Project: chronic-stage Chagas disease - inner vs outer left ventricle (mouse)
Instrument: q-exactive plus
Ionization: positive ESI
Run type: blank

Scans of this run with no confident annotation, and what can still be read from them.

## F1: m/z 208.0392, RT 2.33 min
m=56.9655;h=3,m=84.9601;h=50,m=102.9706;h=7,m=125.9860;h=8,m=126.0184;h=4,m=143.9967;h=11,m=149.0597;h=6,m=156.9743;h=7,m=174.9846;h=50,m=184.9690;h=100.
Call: Likely inorganic or metal-containing ion. (p = 0.80)

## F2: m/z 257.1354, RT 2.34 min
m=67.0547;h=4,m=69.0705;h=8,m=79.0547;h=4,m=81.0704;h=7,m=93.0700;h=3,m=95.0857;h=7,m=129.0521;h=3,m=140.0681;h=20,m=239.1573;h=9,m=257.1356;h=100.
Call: Low-mass fragments fit 95.0857 C7H11+, 93.0700 C7H9+, 81.0704 C6H9+, 79.0547 C6H7+, 69.0705 C5H9+, 67.0547 C5H7+. No formula scored well. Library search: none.

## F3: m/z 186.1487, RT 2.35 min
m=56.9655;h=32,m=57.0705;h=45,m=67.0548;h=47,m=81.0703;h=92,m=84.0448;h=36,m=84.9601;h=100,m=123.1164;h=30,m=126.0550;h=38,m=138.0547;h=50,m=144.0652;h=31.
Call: Composition C10H20NO2+; not identified further. (p = 0.99).
Fragment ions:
- 123.1164: C9H15+
- 84.0448: C4H6NO+
- 81.0703: C6H9+
- 67.0548: C5H7+
- 57.0705: C4H9+
